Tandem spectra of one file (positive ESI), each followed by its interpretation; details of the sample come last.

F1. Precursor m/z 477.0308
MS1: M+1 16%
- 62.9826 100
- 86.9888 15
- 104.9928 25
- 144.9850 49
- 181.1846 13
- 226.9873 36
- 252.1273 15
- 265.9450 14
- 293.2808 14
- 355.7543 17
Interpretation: Likely inorganic or metal-containing ion. Eluted at 0.4 min.

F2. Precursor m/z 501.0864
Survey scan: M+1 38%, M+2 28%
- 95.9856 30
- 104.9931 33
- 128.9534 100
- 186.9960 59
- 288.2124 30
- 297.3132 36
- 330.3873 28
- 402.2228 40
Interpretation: Best ion formula, uncertain: C23H21F3KN2O3S+. This ion alone may not settle the call. Eluted at 0.4 min.
Fragment ions: 95.9856 C2H3KNO+

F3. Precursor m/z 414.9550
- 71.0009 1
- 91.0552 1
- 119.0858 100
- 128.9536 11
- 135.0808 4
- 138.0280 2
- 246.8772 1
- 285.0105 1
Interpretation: Likely inorganic or metal-containing ion. A better scan would help confirm this. The spectrum may be mixed. Eluted at 0.5 min.

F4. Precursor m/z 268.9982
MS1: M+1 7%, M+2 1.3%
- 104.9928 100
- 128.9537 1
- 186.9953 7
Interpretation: Reads as salt cluster ion (C6H9O6Na4+). Eluted at 0.5 min.

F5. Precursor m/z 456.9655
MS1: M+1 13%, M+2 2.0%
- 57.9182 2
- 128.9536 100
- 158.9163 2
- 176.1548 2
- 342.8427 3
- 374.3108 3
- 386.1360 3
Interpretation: Likely inorganic or metal-containing ion. Eluted at 0.5 min.

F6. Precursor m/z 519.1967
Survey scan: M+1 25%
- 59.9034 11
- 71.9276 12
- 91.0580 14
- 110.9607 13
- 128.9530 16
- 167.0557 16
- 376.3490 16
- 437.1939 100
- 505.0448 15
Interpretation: Likely siloxane background ion. A better scan would help confirm this. Eluted at 0.5 min.

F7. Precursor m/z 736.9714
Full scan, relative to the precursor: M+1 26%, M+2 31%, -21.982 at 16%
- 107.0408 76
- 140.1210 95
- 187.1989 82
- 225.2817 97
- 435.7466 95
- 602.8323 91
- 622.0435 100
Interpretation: Reads as salt cluster ion (C16H24O16ClNa10+). A better scan would help confirm this. Eluted at 0.5 min.

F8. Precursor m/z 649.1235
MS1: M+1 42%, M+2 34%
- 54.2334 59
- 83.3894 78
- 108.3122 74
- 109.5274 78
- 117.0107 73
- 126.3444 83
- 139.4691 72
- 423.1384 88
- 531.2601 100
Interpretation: Likely inorganic or metal-containing ion. A better scan would help confirm this. Eluted at 0.5 min.

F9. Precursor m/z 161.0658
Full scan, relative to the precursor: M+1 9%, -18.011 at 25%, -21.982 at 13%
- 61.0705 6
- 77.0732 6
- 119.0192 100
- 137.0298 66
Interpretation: Reads as magnesium adduct ion (MgC5H13O4+). A better scan would help confirm this. Eluted at 0.5 min.

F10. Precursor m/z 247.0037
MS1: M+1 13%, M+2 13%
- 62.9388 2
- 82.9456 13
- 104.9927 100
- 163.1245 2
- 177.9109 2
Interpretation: Ranked ion formulas (unconfirmed): C5H12O7PS+ (score 0.09, explains 56%). Eluted at 0.5 min.

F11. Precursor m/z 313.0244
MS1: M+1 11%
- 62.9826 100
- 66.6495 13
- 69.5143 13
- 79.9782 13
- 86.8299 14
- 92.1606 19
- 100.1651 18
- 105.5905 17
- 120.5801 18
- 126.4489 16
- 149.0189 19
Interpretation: Likely inorganic or metal-containing ion. A better scan would help confirm this. Eluted at 0.6 min.

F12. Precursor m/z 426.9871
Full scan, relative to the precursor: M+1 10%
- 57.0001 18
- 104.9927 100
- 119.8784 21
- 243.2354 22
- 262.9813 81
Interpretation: Likely inorganic or metal-containing ion. A better scan would help confirm this. Eluted at 0.6 min.

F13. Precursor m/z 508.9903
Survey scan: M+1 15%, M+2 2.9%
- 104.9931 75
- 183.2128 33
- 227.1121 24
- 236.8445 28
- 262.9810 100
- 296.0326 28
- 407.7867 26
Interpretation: Likely inorganic or metal-containing ion. A better scan would help confirm this. Eluted at 0.6 min.

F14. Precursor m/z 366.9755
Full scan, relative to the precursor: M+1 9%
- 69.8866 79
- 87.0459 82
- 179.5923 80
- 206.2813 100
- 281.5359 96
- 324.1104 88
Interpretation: Likely inorganic or metal-containing ion. A better scan would help confirm this. Eluted at 0.6 min.

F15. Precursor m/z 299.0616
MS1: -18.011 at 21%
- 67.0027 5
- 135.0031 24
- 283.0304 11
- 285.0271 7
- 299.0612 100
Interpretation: Best ion formula, uncertain: C12H16N2O3PS+. A better scan would help confirm this. Eluted at 0.6 min.
Fragment ions: 299.0612 precursor; 283.0304 C11H12N2O3PS+ (CH4 lost)

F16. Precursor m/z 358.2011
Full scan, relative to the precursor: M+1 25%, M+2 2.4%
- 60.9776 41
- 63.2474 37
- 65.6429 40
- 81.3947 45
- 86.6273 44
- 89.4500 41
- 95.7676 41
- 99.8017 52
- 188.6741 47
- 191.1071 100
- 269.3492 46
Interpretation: The ion is C21H28NO4+. A better scan would help confirm this. Some main peaks are unassigned, so the spectrum may be mixed. Eluted at 0.6 min.

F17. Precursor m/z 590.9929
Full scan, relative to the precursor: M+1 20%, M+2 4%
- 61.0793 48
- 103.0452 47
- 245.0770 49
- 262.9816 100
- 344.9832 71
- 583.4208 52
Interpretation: Likely inorganic or metal-containing ion. A better scan would help confirm this. Eluted at 0.6 min.

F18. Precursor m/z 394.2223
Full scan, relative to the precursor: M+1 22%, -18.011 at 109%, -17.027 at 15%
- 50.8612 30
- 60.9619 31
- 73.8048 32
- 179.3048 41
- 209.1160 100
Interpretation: Best ion formula, uncertain: C21H32NO6+. A better scan would help confirm this. Some main peaks are unassigned, so the spectrum may be mixed. Eluted at 0.6 min.

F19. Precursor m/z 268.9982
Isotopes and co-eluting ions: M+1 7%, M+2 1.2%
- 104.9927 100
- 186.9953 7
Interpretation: Reads as salt cluster ion (C6H9O6Na4+). Eluted at 0.6 min.

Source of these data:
Species: Homo sapiens
MS platform: Thermo Scientific Q Exactive Orbitrap
This injection: time: run-in start (before transplantation); treatment: intracerebroventricular transplantation of allogeneic neural stem cells; clinical group: secondary progressive multiple sclerosis; method: lipidomics positive mode; material: cerebrospinal fluid; time group: START
Title: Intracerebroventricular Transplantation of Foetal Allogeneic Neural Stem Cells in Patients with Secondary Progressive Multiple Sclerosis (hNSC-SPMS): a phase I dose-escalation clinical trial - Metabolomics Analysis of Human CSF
